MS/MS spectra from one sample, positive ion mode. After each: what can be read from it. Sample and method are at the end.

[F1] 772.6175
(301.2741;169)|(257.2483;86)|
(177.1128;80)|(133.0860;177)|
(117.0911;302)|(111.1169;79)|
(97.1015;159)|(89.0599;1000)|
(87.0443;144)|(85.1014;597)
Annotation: Tentatively CCCCCCCCCCCCCCCCCCOCCOCCOCCOCCOCCOCCOCCOCCOCCOCCOCCO or a related isomer (C40H82O12, [M+NH4]+). Class: Organooxygen compounds. It comes off at 7.9 min.
Peak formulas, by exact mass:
  301.2741 C18H37O3+
  257.2483 C16H33O2+
  177.1128 C8H17O4+
  133.0860 C6H13O3+
  117.0911 C6H13O2+
  111.1169 C8H15+
  97.1015 C7H13+
  89.0599 C4H9O2+
  87.0443 C4H7O2+
  85.1014 C6H13+

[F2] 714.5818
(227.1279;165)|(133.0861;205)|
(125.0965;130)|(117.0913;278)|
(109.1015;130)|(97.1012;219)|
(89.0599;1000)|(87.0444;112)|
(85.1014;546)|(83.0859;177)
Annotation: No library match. No formula scored well. Low-mass fragments fit 133.0861 C6H13O3+, 117.0913 C6H13O2+, 109.1015 C8H13+, 97.1012 C7H13+, 89.0599 C4H9O2+, 87.0444 C4H7O2+, 85.1014 C6H13+, 83.0859 C6H11+. Possible markers: 133.0861 (polyethylene glycol unit), 89.0599 (polyethylene glycol unit). It comes off at 7.8 min.

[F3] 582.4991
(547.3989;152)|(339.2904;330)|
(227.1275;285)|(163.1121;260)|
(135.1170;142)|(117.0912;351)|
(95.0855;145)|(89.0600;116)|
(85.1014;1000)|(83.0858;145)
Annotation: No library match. No formula scored well. Low-mass fragments fit 163.1121 C11H15O+, 135.1170 C10H15+, 117.0912 C6H13O2+, 95.0855 C7H11+, 89.0600 C4H9O2+, 85.1014 C6H13+, 83.0858 C6H11+. It comes off at 8.1 min.

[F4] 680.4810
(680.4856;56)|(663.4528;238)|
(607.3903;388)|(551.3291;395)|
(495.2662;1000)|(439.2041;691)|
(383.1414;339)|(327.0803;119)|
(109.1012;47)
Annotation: Likely Tris(2,4-di-tert-butylphenyl)phosphate, CC(C)(C)c1ccc(OP(=O)(Oc2ccc(C(C)(C)C)cc2C(C)(C)C)Oc2ccc(C(C)(C)C)cc2C(C)(C)C)c(C(C)(C)C)c1 (C42H63O4P, [M+NH4]+). It comes off at 8.6 min.
Candidates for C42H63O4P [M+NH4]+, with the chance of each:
  Tris(2,4-di-tert-butylphenyl)phosphate, CC(C)(C)c1ccc(OP(=O)(Oc2ccc(C(C)(C)C)cc2C(C)(C)C)Oc2ccc(C(C)(C)C)cc2C(C)(C)C)c(C(C)(C)C)c1, p=84%
  not listed, p=16%
Peak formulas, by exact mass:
  680.4856 C42H67NO4P+ precursor
  663.4528 C42H64O4P+ (loss of NH3)
  607.3903 C38H56O4P+ (loss of C4H11N)
  551.3291 C34H48O4P+ (loss of C8H19N)
  495.2662 C30H40O4P+ (loss of C12H27N)
  439.2041 C26H32O4P+
  383.1414 C22H24O4P+
  109.1012 C8H13+

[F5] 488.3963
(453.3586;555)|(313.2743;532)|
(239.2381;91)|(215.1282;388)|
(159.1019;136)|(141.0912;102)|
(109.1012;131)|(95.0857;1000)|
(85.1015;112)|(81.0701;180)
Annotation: Ion formula probably C27H54NO6+. It comes off at 8.0 min.
Peak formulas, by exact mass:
  453.3586 C27H49O5+ (loss of H2O + NH3)
  313.2743 C19H37O3+ (loss of C8H17NO3)
  239.2381 C16H31O+
  215.1282 C11H19O4+
  159.1019 C8H15O3+
  141.0912 C8H13O2+
  109.1012 C8H13+
  95.0857 C7H11+
  85.1015 C6H13+
  81.0701 C6H9+

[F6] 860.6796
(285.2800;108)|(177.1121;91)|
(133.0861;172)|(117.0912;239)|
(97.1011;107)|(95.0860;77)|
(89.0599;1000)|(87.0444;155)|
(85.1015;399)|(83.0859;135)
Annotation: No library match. No formula scored well. Low-mass fragments fit 133.0861 C6H13O3+, 117.0912 C6H13O2+, 97.1011 C7H13+, 95.0860 C7H11+, 89.0599 C4H9O2+, 87.0444 C4H7O2+, 85.1015 C6H13+, 83.0859 C6H11+. Possible markers: 133.0861 (polyethylene glycol unit), 89.0599 (polyethylene glycol unit). It comes off at 7.9 min.

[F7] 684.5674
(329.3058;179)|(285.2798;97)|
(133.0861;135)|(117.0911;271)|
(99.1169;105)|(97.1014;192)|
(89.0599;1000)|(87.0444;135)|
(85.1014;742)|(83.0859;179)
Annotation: Ion formula probably C36H78NO10+. This ion alone may not settle the call. It comes off at 8.1 min.
Peak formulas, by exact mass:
  329.3058 C20H41O3+
  285.2798 C18H37O2+
  117.0911 C6H13O2+
  99.1169 C7H15+
  97.1014 C7H13+
  87.0444 C4H7O2+
  85.1014 C6H13+
  83.0859 C6H11+

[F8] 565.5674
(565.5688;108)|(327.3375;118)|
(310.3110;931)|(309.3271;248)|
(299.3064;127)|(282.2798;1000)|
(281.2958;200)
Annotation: Likely N-[2-(hexadecanoylamino)ethyl]octadecanamide, CCCCCCCCCCCCCCCCCC(=O)NCCNC(=O)CCCCCCCCCCCCCCC or a close isomer (C36H72N2O2, [M+H]+). It comes off at 8.7 min.
Candidates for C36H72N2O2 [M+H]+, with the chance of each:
  N-[2-(hexadecanoylamino)ethyl]octadecanamide, CCCCCCCCCCCCCCCCCC(=O)NCCNC(=O)CCCCCCCCCCCCCCC, p=73%
  not listed, p=27%
Peak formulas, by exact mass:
  565.5688 C36H73N2O2+ precursor
  327.3375 C20H43N2O+
  310.3110 C20H40NO+
  309.3271 C20H41N2+
  299.3064 C18H39N2O+
  282.2798 C18H36NO+
  281.2958 C18H37N2+

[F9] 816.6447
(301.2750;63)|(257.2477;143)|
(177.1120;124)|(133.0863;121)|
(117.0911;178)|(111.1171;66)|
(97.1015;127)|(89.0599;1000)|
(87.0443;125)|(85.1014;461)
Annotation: Tentatively CCCCCCCCCCCCCOCCOCCOCCOCCOCCOCCOCCOCCOCCOCCOCCOCCOCCCCC or a related isomer (C42H86O13, [M+NH4]+). It comes off at 7.9 min.
Peak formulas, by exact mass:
  301.2750 C18H37O3+
  257.2477 C16H33O2+
  177.1120 C8H17O4+
  133.0863 C6H13O3+
  117.0911 C6H13O2+
  111.1171 C8H15+
  97.1015 C7H13+
  89.0599 C4H9O2+
  87.0443 C4H7O2+
  85.1014 C6H13+

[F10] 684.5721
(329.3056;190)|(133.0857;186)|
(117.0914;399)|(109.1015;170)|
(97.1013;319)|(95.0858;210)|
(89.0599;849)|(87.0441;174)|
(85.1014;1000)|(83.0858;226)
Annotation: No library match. No formula scored well. Low-mass fragments fit 117.0914 C6H13O2+, 109.1015 C8H13+, 97.1013 C7H13+, 95.0858 C7H11+, 89.0599 C4H9O2+, 87.0441 C4H7O2+, 85.1014 C6H13+, 83.0858 C6H11+. Possible markers: 89.0599 (polyethylene glycol unit). It comes off at 8.1 min.

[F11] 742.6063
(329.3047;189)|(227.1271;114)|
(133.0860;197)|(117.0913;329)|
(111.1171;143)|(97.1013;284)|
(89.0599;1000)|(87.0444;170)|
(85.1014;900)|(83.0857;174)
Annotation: Ion C39H84NO11+, likely [M+NH4]+ of C39H80O11; structure open. It comes off at 8.2 min.
Peak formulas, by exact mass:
  329.3047 C20H41O3+
  227.1271 C12H19O4+
  117.0913 C6H13O2+
  111.1171 C8H15+
  97.1013 C7H13+
  87.0444 C4H7O2+
  85.1014 C6H13+
  83.0857 C6H11+

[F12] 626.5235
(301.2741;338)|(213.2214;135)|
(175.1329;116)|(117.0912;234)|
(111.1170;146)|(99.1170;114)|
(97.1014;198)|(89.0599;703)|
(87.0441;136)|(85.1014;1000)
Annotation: Ion C33H72NO9+, likely [M+NH4]+ of C33H68O9; structure open. It comes off at 7.8 min.
Candidates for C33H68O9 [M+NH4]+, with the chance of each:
  CCCCCCCCCCCCOCCOCCOCCOC(C)COC(C)COC(C)COC(C)COC(C)CO (in silico), p=8%
  CCCCCCCCCCCCOCCOCCOCCOCC(C)OCC(C)OCC(C)OCC(C)OCC(C)O (in silico), p=3%
  not listed, p=89%
Peak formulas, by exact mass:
  301.2741 C18H37O3+
  213.2214 C14H29O+
  175.1329 C9H19O3+
  117.0912 C6H13O2+
  111.1170 C8H15+
  99.1170 C7H15+
  97.1014 C7H13+
  87.0441 C4H7O2+
  85.1014 C6H13+

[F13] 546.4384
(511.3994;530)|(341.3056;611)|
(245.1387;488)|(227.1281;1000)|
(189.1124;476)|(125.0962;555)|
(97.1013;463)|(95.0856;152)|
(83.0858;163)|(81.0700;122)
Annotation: Ion formula probably C30H60NO7+. It comes off at 8.2 min.
Peak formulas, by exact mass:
  511.3994 C30H55O6+ (loss of H2O + NH3)
  341.3056 C21H41O3+
  245.1387 C12H21O5+
  227.1281 C12H19O4+
  189.1124 C9H17O4+
  97.1013 C7H13+
  95.0856 C7H11+
  83.0858 C6H11+
  81.0700 C6H9+

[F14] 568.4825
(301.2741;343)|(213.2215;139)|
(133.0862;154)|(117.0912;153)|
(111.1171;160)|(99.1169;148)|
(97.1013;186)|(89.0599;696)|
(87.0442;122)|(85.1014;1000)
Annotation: Tentatively CCCCCCCCCCCCOCC(C)OCC(C)OCC(C)OCC(C)OCCOCCOCCO or a related isomer (C30H62O8, [M+NH4]+). Class: Organooxygen compounds. It comes off at 7.7 min.
Peak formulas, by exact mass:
  301.2741 C18H37O3+
  213.2215 C14H29O+
  117.0912 C6H13O2+
  111.1171 C8H15+
  99.1169 C7H15+
  97.1013 C7H13+
  87.0442 C4H7O2+
  85.1014 C6H13+

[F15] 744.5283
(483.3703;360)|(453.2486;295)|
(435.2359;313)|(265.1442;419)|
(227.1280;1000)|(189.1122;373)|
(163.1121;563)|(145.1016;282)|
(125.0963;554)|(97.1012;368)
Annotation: Ion formula probably C40H74NO11+. It comes off at 7.9 min.
Peak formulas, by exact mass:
  483.3703 C28H51O6+
  265.1442 C15H21O4+
  227.1280 C12H19O4+
  189.1122 C9H17O4+
  163.1121 C11H15O+
  145.1016 C11H13+
  97.1012 C7H13+

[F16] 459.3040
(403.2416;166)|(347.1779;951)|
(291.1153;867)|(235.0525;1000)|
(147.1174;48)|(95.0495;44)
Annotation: Ion C28H44O3P+, likely [M+H]+ of C28H43O3P; structure open. Class: Benzene and substituted derivatives. It comes off at 8.5 min.
Candidates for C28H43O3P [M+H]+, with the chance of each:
  bis(2,4-ditert-butylphenyl) hydrogen phosphite, CC(C)(C)c1ccc(OP(O)Oc2ccc(C(C)(C)C)cc2C(C)(C)C)c(C(C)(C)C)c1, p=49%
  bis(3,5-ditert-butylphenyl) hydrogen phosphite, CC(C)(C)c1cc(OP(O)Oc2cc(C(C)(C)C)cc(C(C)(C)C)c2)cc(C(C)(C)C)c1, p=3%
  bis(3,4-ditert-butylphenyl) hydrogen phosphite, CC(C)(C)c1ccc(OP(O)Oc2ccc(C(C)(C)C)c(C(C)(C)C)c2)cc1C(C)(C)C, p=3%
  not listed, p=45%
Peak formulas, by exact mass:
  403.2416 C24H36O3P+ (loss of C4H8)
  347.1779 C20H28O3P+ (loss of C8H16)
  291.1153 C16H20O3P+ (loss of C12H24)
  235.0525 C12H12O3P+
  147.1174 C11H15+

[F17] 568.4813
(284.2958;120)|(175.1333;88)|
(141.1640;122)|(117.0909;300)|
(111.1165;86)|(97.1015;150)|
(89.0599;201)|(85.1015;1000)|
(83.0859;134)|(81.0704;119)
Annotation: Tentatively CCCCCCCCCCCCOCC(C)OCC(C)OCC(C)OCC(C)OCCOCCOCCO or a related isomer (C30H62O8, [M+NH4]+). Class: Organooxygen compounds. It comes off at 7.8 min.
Peak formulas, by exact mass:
  284.2958 C18H38NO+
  175.1333 C9H19O3+
  141.1640 C10H21+
  117.0909 C6H13O2+
  111.1165 C8H15+
  97.1015 C7H13+
  85.1015 C6H13+
  83.0859 C6H11+
  81.0704 C6H9+

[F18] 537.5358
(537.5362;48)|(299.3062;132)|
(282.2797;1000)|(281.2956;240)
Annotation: Likely N-[2-(hexadecanoylamino)ethyl]hexadecanamide, CCCCCCCCCCCCCCCC(=O)NCCNC(=O)CCCCCCCCCCCCCCC or a close isomer (C34H68N2O2, [M+H]+). It comes off at 8.7 min.
Candidates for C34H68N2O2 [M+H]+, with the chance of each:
  N-[2-(hexadecanoylamino)ethyl]hexadecanamide, CCCCCCCCCCCCCCCC(=O)NCCNC(=O)CCCCCCCCCCCCCCC, p=73%
  2-hexyl-N-[2-(2-hexyldecanoylamino)ethyl]decanamide, CCCCCCCCC(CCCCCC)C(=O)NCCNC(=O)C(CCCCCC)CCCCCCCC, p=4%
  not listed, p=23%
Peak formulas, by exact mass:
  537.5362 C34H69N2O2+ precursor
  299.3062 C18H39N2O+
  282.2797 C18H36NO+
  281.2956 C18H37N2+

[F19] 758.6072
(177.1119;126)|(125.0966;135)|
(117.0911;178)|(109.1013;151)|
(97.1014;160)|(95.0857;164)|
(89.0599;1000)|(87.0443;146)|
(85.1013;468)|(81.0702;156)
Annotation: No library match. No formula scored well. Low-mass fragments fit 109.1013 C8H13+, 97.1014 C7H13+, 95.0857 C7H11+, 89.0599 C4H9O2+, 87.0443 C4H7O2+, 85.1013 C6H13+, 81.0702 C6H9+. Possible markers: 89.0599 (polyethylene glycol unit). It comes off at 7.7 min.

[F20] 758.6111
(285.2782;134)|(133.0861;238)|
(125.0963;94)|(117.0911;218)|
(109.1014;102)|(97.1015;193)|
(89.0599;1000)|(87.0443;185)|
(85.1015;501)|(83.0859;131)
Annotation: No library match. No formula scored well. Low-mass fragments fit 133.0861 C6H13O3+, 117.0911 C6H13O2+, 109.1014 C8H13+, 97.1015 C7H13+, 89.0599 C4H9O2+, 87.0443 C4H7O2+, 85.1015 C6H13+, 83.0859 C6H11+. Possible markers: 133.0861 (polyethylene glycol unit), 89.0599 (polyethylene glycol unit). It comes off at 7.8 min.

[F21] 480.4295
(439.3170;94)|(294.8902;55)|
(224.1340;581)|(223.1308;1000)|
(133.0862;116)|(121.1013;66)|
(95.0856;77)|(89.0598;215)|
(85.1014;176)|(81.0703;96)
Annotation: Ion formula probably C26H58NO6+. A better scan would help confirm this. It comes off at 7.9 min.

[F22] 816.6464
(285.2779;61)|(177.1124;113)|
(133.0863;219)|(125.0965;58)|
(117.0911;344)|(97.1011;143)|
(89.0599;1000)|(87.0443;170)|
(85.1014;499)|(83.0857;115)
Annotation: Ion C42H90NO13+, likely [M+NH4]+ of C42H86O13; structure open. A better scan would help confirm this. It comes off at 8.0 min.
Candidates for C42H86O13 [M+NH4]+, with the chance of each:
  CCCCCCCCCCCCCCCCCCOCCOCCOCCOCCOCCOCCOCCOCCOCCOCCOCCOCCO, p=30%
  not listed, p=70%
Peak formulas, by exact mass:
  285.2779 C18H37O2+
  177.1124 C8H17O4+
  133.0863 C6H13O3+
  117.0911 C6H13O2+
  97.1011 C7H13+
  89.0599 C4H9O2+
  87.0443 C4H7O2+
  85.1014 C6H13+
  83.0857 C6H11+

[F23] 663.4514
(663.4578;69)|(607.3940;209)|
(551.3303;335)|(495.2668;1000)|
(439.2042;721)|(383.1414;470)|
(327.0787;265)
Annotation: Likely Tris(2,4-di-tert-butylphenyl)phosphate, CC(C)(C)c1ccc(OP(=O)(Oc2ccc(C(C)(C)C)cc2C(C)(C)C)Oc2ccc(C(C)(C)C)cc2C(C)(C)C)c(C(C)(C)C)c1 (C42H63O4P, [M+H]+). It comes off at 8.8 min.
Candidates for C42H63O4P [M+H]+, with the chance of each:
  Tris(2,4-di-tert-butylphenyl)phosphate, CC(C)(C)c1ccc(OP(=O)(Oc2ccc(C(C)(C)C)cc2C(C)(C)C)Oc2ccc(C(C)(C)C)cc2C(C)(C)C)c(C(C)(C)C)c1, p=90%
  not listed, p=10%
Peak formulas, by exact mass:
  663.4578 C42H64O4P+ precursor
  607.3940 C38H56O4P+ (loss of C4H8)
  551.3303 C34H48O4P+ (loss of C8H16)
  495.2668 C30H40O4P+ (loss of C12H24)
  439.2042 C26H32O4P+
  383.1414 C22H24O4P+
  327.0787 C18H16O4P+

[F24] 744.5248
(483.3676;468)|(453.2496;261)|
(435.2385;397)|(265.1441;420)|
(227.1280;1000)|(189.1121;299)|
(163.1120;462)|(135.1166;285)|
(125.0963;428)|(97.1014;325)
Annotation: Ion formula probably C40H74NO11+. It comes off at 7.9 min.
Peak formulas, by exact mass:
  483.3676 C28H51O6+
  265.1441 C15H21O4+
  227.1280 C12H19O4+
  189.1121 C9H17O4+
  163.1120 C11H15O+
  135.1166 C10H15+
  97.1014 C7H13+

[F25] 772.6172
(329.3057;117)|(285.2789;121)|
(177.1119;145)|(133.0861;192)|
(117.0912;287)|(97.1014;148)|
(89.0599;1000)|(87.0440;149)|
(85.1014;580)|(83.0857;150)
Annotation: Tentatively CCCCCCCCCCCCCCCCCCOCCOCCOCCOCCOCCOCCOCCOCCOCCOCCOCCO or a related isomer (C40H82O12, [M+NH4]+). It comes off at 8.0 min.
Peak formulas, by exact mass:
  329.3057 C20H41O3+
  285.2789 C18H37O2+
  177.1119 C8H17O4+
  133.0861 C6H13O3+
  117.0912 C6H13O2+
  97.1014 C7H13+
  89.0599 C4H9O2+
  87.0440 C4H7O2+
  85.1014 C6H13+
  83.0857 C6H11+

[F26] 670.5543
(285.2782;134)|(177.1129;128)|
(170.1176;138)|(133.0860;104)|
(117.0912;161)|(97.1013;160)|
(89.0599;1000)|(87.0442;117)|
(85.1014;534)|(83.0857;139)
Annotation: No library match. No formula scored well. Low-mass fragments fit 117.0912 C6H13O2+, 97.1013 C7H13+, 89.0599 C4H9O2+, 87.0442 C4H7O2+, 85.1014 C6H13+, 83.0857 C6H11+. Possible markers: 89.0599 (polyethylene glycol unit). It comes off at 7.9 min.

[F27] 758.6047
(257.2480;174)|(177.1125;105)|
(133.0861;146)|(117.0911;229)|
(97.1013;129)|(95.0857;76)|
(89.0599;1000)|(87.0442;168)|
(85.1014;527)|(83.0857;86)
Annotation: Tentatively CCCCCCCCCCCCCCCCCOCCOCCOCCOCCOCCOCCOCCOCCOCCOCCOCCO or a related isomer (C39H80O12, [M+NH4]+). It comes off at 7.7 min.
Peak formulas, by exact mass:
  257.2480 C16H33O2+
  177.1125 C8H17O4+
  133.0861 C6H13O3+
  117.0911 C6H13O2+
  97.1013 C7H13+
  95.0857 C7H11+
  89.0599 C4H9O2+
  87.0442 C4H7O2+
  85.1014 C6H13+
  83.0857 C6H11+

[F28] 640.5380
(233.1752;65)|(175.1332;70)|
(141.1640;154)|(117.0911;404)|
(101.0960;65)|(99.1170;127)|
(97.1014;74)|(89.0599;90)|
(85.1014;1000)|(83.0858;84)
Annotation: Ion C34H74NO9+, likely [M+NH4]+ of C34H70O9; structure open. Class: Organooxygen compounds. It comes off at 8.2 min.
Candidates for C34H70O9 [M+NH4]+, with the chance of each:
  CCCCCCCCCCOCC(C)OCC(C)OCC(C)OCC(C)OCC(C)OCC(C)OCC(C)OCC(C)O (in silico), p=19%
  not listed, p=81%
Peak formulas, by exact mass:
  233.1752 C12H25O4+
  175.1332 C9H19O3+
  141.1640 C10H21+
  117.0911 C6H13O2+
  101.0960 C6H13O+
  99.1170 C7H15+
  97.1014 C7H13+
  85.1014 C6H13+
  83.0858 C6H11+

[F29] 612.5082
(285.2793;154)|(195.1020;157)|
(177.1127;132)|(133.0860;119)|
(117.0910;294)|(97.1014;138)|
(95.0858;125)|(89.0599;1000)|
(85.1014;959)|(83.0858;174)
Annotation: Ion C32H70NO9+, likely [M+NH4]+ of C32H66O9; structure open. It comes off at 7.7 min.
Candidates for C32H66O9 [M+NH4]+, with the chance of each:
  CCCCCCCCCCCCCCOCCOCCOCCOCCOCCOCCOCCOCCOCC (in silico), p=9%
  CCCCCCCCCCCCCCCCOCCOCCOCCOCCOCCOCCOCCOCCO, p=7%
  CCCCCCCCCCCCCCOCC(C)OCC(C)OCCOCCOCCOCCOCCOCCO, p=6%
  not listed, p=78%
Peak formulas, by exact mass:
  285.2793 C18H37O2+
  195.1020 C11H15O3+
  117.0910 C6H13O2+
  97.1014 C7H13+
  95.0858 C7H11+
  85.1014 C6H13+
  83.0858 C6H11+

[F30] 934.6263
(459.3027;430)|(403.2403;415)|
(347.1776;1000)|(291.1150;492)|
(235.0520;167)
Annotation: Tentatively bis(2,4-ditert-butylphenyl) hydrogen phosphite, CC(C)(C)c1ccc(OP(O)Oc2ccc(C(C)(C)C)cc2C(C)(C)C)c(C(C)(C)C)c1 (C28H43O3P, [2M+NH4]+). Class: Benzene and substituted derivatives. This ion alone may not settle the call. It comes off at 8.4 min.
Peak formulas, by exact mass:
  403.2403 C24H36O3P+
  347.1776 C20H28O3P+
  291.1150 C16H20O3P+
  235.0520 C12H12O3P+

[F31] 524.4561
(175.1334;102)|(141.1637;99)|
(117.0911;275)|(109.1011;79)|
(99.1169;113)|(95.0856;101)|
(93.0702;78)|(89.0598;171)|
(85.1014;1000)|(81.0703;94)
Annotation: Ion C28H62NO7+, likely [M+NH4]+ of C28H58O7; structure open. A better scan would help confirm this. It comes off at 7.9 min.
Candidates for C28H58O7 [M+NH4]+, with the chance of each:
  CCCCCCCCCCOCC(C)OCC(C)OCC(C)OCC(C)OCC(C)OCC(C)O (in silico), p=8%
  CCCCCCCCCCCCCCCCOCCOCCOCCOCCOCCOCCO, p=4%
  CCCCCCCCCCCCCOCC(C)OCC(C)OCC(C)OCCOCCOCCO, p=3%
  not listed, p=85%
Peak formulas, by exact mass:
  175.1334 C9H19O3+
  141.1637 C10H21+
  117.0911 C6H13O2+
  109.1011 C8H13+
  99.1169 C7H15+
  95.0856 C7H11+
  93.0702 C7H9+
  85.1014 C6H13+
  81.0703 C6H9+

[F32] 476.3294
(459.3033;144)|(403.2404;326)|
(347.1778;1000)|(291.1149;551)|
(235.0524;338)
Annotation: Tentatively bis(2,4-ditert-butylphenyl) hydrogen phosphite, CC(C)(C)c1ccc(OP(O)Oc2ccc(C(C)(C)C)cc2C(C)(C)C)c(C(C)(C)C)c1 (C28H43O3P, [M+NH4]+). Class: Benzene and substituted derivatives. It comes off at 8.4 min.
Candidates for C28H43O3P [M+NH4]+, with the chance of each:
  bis(2,4-ditert-butylphenyl) hydrogen phosphite, CC(C)(C)c1ccc(OP(O)Oc2ccc(C(C)(C)C)cc2C(C)(C)C)c(C(C)(C)C)c1, p=57%
  not listed, p=43%
Peak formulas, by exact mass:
  459.3033 C28H44O3P+ (loss of NH3)
  403.2404 C24H36O3P+ (loss of C4H11N)
  347.1778 C20H28O3P+ (loss of C8H19N)
  291.1149 C16H20O3P+ (loss of C12H27N)
  235.0524 C12H12O3P+

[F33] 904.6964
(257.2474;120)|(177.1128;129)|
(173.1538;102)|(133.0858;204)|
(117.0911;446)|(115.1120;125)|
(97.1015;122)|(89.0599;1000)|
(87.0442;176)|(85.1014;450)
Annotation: Ion C46H98NO15+, likely [M+NH4]+ of C46H94O15; structure open. It comes off at 7.8 min.
Peak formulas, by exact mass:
  257.2474 C16H33O2+
  177.1128 C8H17O4+
  173.1538 C10H21O2+
  133.0858 C6H13O3+
  117.0911 C6H13O2+
  115.1120 C7H15O+
  97.1015 C7H13+
  89.0599 C4H9O2+
  87.0442 C4H7O2+
  85.1014 C6H13+

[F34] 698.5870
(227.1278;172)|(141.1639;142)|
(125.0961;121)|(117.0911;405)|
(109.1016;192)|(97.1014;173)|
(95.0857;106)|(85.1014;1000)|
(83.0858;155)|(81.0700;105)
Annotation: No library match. Ranked ion formulas (unconfirmed): C41H81NO5P+ 0.17. Low-mass fragments fit 141.1639 C10H21+, 109.1016 C8H13+, 97.1014 C7H13+, 95.0857 C7H11+, 85.1014 C6H13+, 83.0858 C6H11+, 81.0700 C6H9+. It comes off at 8.4 min.

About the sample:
Species named by the depositors: Homo sapiens
MS platform: Q Exactive
This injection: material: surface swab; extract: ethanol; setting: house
Study: Homechem LCMS data
